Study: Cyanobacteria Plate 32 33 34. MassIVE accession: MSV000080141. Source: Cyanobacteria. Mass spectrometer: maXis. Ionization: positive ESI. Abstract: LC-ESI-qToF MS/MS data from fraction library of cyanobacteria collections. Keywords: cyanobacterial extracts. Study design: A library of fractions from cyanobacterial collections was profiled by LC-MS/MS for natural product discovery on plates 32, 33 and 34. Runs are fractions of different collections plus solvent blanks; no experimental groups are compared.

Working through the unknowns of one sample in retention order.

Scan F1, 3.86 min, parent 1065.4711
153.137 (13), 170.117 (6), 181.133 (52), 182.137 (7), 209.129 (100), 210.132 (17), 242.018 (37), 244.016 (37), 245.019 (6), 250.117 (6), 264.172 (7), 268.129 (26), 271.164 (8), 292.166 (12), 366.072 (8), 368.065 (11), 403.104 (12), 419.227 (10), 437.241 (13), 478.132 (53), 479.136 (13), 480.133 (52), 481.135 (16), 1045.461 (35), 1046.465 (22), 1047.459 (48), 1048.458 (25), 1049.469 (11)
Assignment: Neutral losses: H2O to 1047.459, HF to 1045.461.

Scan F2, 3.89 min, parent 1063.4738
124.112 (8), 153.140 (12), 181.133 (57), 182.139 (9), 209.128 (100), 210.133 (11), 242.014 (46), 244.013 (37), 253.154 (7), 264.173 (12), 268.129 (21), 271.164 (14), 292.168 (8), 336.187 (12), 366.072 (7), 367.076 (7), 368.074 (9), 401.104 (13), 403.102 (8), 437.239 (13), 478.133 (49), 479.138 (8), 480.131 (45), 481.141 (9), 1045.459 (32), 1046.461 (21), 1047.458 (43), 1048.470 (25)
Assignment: Neutral losses: H2O to 1045.459. By mass alone: 124.112 C8H14N+.

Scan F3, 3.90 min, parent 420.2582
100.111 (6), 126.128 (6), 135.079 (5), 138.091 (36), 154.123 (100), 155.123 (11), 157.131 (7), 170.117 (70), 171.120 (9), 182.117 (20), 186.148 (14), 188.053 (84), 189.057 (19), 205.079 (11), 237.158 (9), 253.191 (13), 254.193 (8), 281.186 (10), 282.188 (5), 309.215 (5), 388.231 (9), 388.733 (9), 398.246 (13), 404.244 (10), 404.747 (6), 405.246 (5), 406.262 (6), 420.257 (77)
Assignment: By mass alone: 126.128 C8H16N+, 100.111 C6H14N+.

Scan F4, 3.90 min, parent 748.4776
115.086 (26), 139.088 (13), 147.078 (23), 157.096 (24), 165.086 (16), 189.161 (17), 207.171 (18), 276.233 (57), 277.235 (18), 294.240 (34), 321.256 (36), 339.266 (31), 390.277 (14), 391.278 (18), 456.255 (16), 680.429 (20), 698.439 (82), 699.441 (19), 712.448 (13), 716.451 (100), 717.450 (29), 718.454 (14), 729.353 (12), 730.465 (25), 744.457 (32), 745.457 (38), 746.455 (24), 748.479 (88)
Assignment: Neutral losses: H2O to 730.465, CH4O to 716.451. By mass alone: 115.086 C5H11N2O+.

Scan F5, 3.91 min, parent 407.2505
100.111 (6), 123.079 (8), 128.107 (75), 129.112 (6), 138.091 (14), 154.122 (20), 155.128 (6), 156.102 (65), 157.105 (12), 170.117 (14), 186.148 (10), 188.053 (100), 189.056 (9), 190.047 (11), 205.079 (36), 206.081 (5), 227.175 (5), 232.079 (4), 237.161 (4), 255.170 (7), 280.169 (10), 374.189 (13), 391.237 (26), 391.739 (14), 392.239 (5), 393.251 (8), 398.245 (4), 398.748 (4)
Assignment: By mass alone: 128.107 C7H14NO+, 100.111 C6H14N+.

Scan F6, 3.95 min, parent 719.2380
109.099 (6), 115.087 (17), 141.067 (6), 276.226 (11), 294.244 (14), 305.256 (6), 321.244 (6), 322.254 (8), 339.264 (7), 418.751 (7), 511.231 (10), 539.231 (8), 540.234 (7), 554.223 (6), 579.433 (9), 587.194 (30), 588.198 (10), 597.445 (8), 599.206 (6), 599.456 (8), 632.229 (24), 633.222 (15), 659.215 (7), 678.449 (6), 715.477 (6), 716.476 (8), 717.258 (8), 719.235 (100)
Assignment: Neutral losses: C2H4O2 to 659.215, C5H8O4 to 587.194. By mass alone: 115.087 C5H11N2O+.

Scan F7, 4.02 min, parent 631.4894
112.077 (6), 114.055 (6, C5H8NO2+), 115.087 (27, C5H11N2O+), 130.086 (12, C6H12NO2+), 147.115 (7), 173.091 (24, C7H13N2O3+), 188.055 (6, C7H10NO5+), 189.162 (7), 207.173 (6, C14H23O+), 224.200 (8, C14H26NO+), 276.231 (19, C18H30NO+), 294.244 (12, C18H32NO2+), 303.243 (7, C19H31N2O+), 321.256 (8, C24H33+), 335.270 (8, C20H35N2O2+), 336.254 (15, C20H34NO3+), 337.257 (7), 353.279 (35, C20H37N2O3+), 354.280 (11), 371.291 (24, C20H39N2O4+), 379.257 (6), 577.450 (12), 595.469 (29, C34H63N2O6+ loss of 2 H2O), 596.471 (9), 613.477 (54, C34H65N2O7+ loss of H2O), 614.480 (23), 615.487 (6), 631.489 (100, precursor)
Assignment: Ion C34H67N2O8+, likely [M+H]+ of C34H66N2O8; structure open. (p = 0.85)

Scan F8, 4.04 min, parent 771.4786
115.087 (16, C5H11N2O+), 120.081 (9, C8H10N+), 123.080 (10, C8H11O+), 138.092 (10, C8H12NO+), 154.122 (46, C9H16NO+), 155.125 (6), 157.099 (7), 169.168 (8), 170.118 (16, C9H16NO2+), 186.148 (20, C10H20NO2+), 188.054 (100), 189.056 (14), 205.080 (64, C11H13N2S+), 206.082 (7), 260.165 (19, C16H22NO2+), 276.231 (11, C18H30NO+), 292.190 (15, C17H26NO3+), 294.241 (10), 321.251 (10), 339.262 (8), 356.180 (7), 464.236 (16, C27H34N3O2S+), 496.262 (30, C28H38N3O3S+), 497.263 (8), 690.465 (9), 739.454 (19, C40H63N6O5S+ loss of CH4O), 740.456 (7), 771.476 (12, precursor)
Assignment: Ion C41H67N6O6S+, likely [M+H]+ of C41H66N6O6S; structure open. (p = 0.95).
Candidates for C41H66N6O6S [M+H]+, with the chance of each: 0.30 CCC(C)C(C(CC(=O)N1CCCC1C(OC)C(C)C(=O)NC(Cc1ccccc1)c1nccs1)OC)N(C)C(=O)C(NC(=O)C(NC)C(C)C)C(C)C; 0.04 CCC(C)C(C(CC(=O)N1CCCC1C(OC)C(C)C(=O)NC(Cc1ccccc1)c1nccs1)OC)N(C)C(=O)C(NC(=O)C(C)(C)CNC)C(C)C; 0.66 none of these

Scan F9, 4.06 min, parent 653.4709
133.105 (4), 138.035 (10), 155.065 (12, C3H11N2O5+), 170.116 (4, C7H17NNaO2+), 181.041 (8), 197.072 (4, C12H9N2O+), 251.126 (4), 253.115 (7, C10H18N2NaO4+), 292.189 (5), 306.125 (7), 329.271 (5, C22H35NO+•), 330.268 (7, C21H34N2O+•), 361.227 (6), 378.258 (6), 379.244 (12), 411.278 (18), 445.235 (5), 453.297 (9), 638.452 (11), 639.454 (7, C33H64N2NaO8+ loss of CH2), 653.469 (100, precursor)
Assignment: Ion C34H66N2NaO8+, likely [M+Na]+ of C34H66N2O8; structure open. Another ion of the same compound would help confirm this. (p = 0.81)

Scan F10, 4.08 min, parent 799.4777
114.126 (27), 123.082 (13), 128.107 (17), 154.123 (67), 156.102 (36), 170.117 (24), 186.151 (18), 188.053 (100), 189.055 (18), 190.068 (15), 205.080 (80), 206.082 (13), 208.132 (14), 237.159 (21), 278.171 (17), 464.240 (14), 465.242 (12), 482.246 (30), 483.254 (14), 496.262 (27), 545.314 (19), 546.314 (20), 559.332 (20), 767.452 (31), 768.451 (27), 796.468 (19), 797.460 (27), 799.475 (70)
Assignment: Neutral losses: CH4O to 767.452. By mass alone: 156.102 C8H14NO2+, 154.123 C9H16NO+.

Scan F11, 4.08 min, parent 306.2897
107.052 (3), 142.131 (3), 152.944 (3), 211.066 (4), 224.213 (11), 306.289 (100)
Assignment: Best ion formula, uncertain: C19H36N3+.

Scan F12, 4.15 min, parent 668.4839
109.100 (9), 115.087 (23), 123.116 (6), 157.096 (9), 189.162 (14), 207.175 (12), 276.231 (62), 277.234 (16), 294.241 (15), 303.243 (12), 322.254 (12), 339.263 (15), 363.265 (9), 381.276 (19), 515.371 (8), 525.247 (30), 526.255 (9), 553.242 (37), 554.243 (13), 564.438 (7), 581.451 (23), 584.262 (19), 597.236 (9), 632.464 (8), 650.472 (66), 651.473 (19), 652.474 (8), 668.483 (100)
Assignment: Neutral losses: H2O to 650.472, 2 H2O to 632.464. By mass alone: 115.087 C5H11N2O+.

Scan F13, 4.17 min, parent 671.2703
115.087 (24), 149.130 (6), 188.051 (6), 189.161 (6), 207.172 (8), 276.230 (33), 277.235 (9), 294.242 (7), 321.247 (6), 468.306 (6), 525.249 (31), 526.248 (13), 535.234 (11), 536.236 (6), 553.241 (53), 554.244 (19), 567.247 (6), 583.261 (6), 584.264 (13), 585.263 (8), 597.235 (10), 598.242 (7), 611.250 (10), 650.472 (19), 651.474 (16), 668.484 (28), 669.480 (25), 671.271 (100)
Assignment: Neutral losses: C2H4O2 to 611.250. By mass alone: 115.087 C5H11N2O+.

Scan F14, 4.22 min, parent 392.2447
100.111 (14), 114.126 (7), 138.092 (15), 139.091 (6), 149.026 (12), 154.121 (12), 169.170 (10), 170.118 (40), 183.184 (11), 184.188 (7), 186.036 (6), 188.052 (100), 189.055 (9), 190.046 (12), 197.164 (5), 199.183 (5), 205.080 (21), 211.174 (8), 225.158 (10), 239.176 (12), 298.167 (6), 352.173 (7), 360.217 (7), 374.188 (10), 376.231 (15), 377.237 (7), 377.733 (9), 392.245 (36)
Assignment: By mass alone: 169.170 C10H21N2+, 138.092 C8H12NO+, 100.111 C6H14N+.

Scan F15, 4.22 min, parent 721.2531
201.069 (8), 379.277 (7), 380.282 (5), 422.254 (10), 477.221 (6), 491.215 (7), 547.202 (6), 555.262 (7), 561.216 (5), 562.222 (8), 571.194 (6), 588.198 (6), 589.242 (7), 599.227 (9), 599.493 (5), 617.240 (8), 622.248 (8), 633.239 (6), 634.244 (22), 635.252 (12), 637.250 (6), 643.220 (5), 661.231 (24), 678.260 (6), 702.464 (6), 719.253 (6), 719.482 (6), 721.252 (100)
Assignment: Neutral losses: C2H4O2 to 661.231, C3H2O3 to 635.252.

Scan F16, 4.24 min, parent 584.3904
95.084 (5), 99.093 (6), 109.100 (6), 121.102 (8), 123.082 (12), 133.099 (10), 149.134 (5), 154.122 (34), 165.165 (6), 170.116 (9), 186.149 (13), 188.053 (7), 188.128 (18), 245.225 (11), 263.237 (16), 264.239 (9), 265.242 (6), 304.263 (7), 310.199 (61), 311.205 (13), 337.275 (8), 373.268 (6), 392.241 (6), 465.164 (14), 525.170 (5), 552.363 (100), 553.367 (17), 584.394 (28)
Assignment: Neutral losses: CH4O to 552.363. By mass alone: 165.165 C12H21+, 121.102 C9H13+.

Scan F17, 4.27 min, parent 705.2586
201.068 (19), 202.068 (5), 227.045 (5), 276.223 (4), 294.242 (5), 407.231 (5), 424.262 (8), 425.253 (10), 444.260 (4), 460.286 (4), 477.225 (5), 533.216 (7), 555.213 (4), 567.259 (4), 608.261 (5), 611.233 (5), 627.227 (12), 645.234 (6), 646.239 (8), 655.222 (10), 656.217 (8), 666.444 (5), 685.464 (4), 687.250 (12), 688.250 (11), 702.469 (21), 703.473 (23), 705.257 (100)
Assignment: Neutral losses: H2O to 687.250, C2H4O2 to 645.234.

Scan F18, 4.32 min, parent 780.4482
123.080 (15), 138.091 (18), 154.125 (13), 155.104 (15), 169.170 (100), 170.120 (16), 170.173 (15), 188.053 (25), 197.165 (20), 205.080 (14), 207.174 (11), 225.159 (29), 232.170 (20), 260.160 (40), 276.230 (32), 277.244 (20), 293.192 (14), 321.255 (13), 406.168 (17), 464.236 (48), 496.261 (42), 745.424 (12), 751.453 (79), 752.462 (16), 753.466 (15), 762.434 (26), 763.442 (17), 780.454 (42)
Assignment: Neutral losses: H2O to 762.434. By mass alone: 169.170 C10H21N2+.

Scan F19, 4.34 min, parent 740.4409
95.083 (4), 109.104 (9), 120.081 (11, C8H10N+), 121.069 (4, C5H13OS+), 138.089 (9), 154.124 (13), 155.107 (7, C9H15O2+), 163.112 (6, C11H15O+), 170.118 (9, C9H16NO2+), 186.150 (8, C10H20NO2+), 188.053 (100, C11H10NS+), 189.056 (16), 205.080 (24, C11H13N2S+), 211.059 (6), 213.162 (7, C16H21+), 246.144 (4, C10H20N3O4+), 356.181 (6), 374.191 (5), 375.189 (5, C24H27N2S+), 464.247 (6), 496.262 (5), 545.312 (9), 559.329 (44), 560.335 (22), 561.336 (7), 708.410 (7, C39H58N5O5S+ loss of CH4O), 737.360 (4), 740.443 (6, precursor)
Assignment: Best ion formula, uncertain: C40H62N5O6S+. (p = 0.54).
Candidates for C40H61N5O6S [M+H]+, with the chance of each: 0.13 CCC(C)C(C(CC(=O)N1CCCC1C(OC)C(C)C(=O)NC(Cc1ccccc1)c1nccs1)OC)N(C)C(=O)C(CC(=O)C1(N)CC1)C(C)C; 0.06 COC(CC(=O)N1CCCC1C(OC)C(C)C(=O)NC(Cc1ccccc1)c1nccs1)C1C(C)C(C)N1C(=O)C(NC(=O)C(C)C(C)C)C(C)C; 0.81 none of these
